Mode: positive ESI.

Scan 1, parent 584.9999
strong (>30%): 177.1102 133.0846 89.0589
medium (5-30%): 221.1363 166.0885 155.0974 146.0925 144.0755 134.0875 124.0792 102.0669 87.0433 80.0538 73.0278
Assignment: By mass alone: 144.0755 C5H10N3O2+, 89.0589 C4H9O2+, 87.0433 C4H7O2+, 73.0278 C3H5O2+. Possible markers: 89.0589 (polyethylene glycol unit). Formula: undetermined. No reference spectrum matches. RT 4.9 min.

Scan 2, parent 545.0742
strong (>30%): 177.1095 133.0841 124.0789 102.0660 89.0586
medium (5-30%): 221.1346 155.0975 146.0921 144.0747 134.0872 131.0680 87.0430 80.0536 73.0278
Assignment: By mass alone: 89.0586 C4H9O2+, 87.0430 C4H7O2+, 73.0278 C3H5O2+. Possible markers: 89.0586 (polyethylene glycol unit). Formula: undetermined. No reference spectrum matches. RT 5.1 min.

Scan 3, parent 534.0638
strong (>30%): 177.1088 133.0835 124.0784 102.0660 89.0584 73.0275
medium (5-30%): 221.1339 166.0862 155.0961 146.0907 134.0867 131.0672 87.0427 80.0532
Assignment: By mass alone: 146.0907 C5H12N3O2+, 89.0584 C4H9O2+, 87.0427 C4H7O2+, 73.0275 C3H5O2+. Possible markers: 89.0584 (polyethylene glycol unit). Formula: undetermined. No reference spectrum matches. RT 5.1 min.

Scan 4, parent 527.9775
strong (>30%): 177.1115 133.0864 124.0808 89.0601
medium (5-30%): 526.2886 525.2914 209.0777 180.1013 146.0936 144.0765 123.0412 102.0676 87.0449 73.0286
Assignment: By mass alone: 89.0601 C4H9O2+, 87.0449 C4H7O2+, 73.0286 C3H5O2+. Possible markers: 89.0601 (polyethylene glycol unit). Formula: undetermined. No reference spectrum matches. RT 4.9 min.

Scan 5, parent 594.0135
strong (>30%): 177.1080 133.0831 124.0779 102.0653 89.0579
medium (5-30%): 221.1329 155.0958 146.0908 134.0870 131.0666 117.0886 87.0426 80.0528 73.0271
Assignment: By mass alone: 146.0908 C5H12N3O2+, 87.0426 C4H7O2+, 73.0271 C3H5O2+. Formula: undetermined. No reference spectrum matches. RT 5.0 min.

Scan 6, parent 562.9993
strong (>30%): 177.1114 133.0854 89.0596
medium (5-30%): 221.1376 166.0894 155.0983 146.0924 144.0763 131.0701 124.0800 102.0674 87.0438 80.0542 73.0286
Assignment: By mass alone: 89.0596 C4H9O2+, 87.0438 C4H7O2+, 73.0286 C3H5O2+. Possible markers: 89.0596 (polyethylene glycol unit). Formula: undetermined. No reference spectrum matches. RT 4.9 min.

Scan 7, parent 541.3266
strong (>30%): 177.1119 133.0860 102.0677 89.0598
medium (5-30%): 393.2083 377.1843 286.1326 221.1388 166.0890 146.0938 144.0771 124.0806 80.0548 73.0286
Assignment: By mass alone: 89.0598 C4H9O2+, 73.0286 C3H5O2+. Possible markers: 89.0598 (polyethylene glycol unit). Formula: undetermined. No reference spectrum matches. RT 4.9 min.

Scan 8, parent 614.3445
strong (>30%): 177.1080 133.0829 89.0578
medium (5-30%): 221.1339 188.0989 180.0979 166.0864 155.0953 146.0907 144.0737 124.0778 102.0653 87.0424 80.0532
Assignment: By mass alone: 146.0907 C5H12N3O2+, 87.0424 C4H7O2+. Formula: undetermined. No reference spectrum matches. RT 5.0 min.

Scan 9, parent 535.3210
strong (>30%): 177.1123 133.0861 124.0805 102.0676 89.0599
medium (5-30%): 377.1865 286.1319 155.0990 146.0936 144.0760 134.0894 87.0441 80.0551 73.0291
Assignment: By mass alone: 89.0599 C4H9O2+, 87.0441 C4H7O2+, 73.0291 C3H5O2+. Possible markers: 89.0599 (polyethylene glycol unit). Formula: undetermined. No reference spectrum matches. RT 4.9 min.

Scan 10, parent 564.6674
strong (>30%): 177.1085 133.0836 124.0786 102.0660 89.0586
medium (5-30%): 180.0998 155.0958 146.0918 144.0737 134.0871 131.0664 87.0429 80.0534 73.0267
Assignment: By mass alone: 89.0586 C4H9O2+, 87.0429 C4H7O2+, 73.0267 C3H5O2+. Possible markers: 89.0586 (polyethylene glycol unit). Formula: undetermined. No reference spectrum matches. RT 5.0 min.

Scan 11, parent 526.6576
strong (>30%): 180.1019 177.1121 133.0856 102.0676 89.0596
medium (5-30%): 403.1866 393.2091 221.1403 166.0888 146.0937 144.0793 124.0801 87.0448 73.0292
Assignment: By mass alone: 89.0596 C4H9O2+, 87.0448 C4H7O2+, 73.0292 C3H5O2+. Possible markers: 89.0596 (polyethylene glycol unit). Formula: undetermined. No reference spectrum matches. RT 4.9 min.

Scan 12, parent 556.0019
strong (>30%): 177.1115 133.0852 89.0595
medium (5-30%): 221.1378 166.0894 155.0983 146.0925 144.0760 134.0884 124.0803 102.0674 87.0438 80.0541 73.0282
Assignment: By mass alone: 89.0595 C4H9O2+, 87.0438 C4H7O2+, 73.0282 C3H5O2+. Possible markers: 89.0595 (polyethylene glycol unit). Formula: undetermined. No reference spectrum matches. RT 4.9 min.

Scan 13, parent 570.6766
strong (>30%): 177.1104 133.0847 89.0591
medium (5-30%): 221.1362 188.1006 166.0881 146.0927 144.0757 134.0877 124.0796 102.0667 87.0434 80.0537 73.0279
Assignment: By mass alone: 89.0591 C4H9O2+, 87.0434 C4H7O2+, 73.0279 C3H5O2+. Possible markers: 89.0591 (polyethylene glycol unit). Formula: undetermined. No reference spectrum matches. RT 4.9 min.

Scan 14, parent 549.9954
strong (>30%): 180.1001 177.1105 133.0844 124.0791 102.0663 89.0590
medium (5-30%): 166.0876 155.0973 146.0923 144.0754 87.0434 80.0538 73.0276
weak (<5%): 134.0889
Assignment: By mass alone: 144.0754 C5H10N3O2+, 89.0590 C4H9O2+, 87.0434 C4H7O2+, 73.0276 C3H5O2+. Possible markers: 89.0590 (polyethylene glycol unit). Formula: undetermined. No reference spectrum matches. RT 4.9 min.

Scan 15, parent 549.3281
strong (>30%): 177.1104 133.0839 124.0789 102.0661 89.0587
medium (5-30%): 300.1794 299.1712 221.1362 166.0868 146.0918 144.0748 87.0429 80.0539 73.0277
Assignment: By mass alone: 89.0587 C4H9O2+, 87.0429 C4H7O2+, 73.0277 C3H5O2+. Possible markers: 89.0587 (polyethylene glycol unit). Formula: undetermined. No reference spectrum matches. RT 5.1 min.

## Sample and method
Sample origin: Homo sapiens
MS platform: maXis
Material: feces (swab extract)
Extract: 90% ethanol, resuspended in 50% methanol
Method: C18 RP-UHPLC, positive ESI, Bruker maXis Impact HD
Project: feeding study
Tags: human, fecal, swab wash test
MassIVE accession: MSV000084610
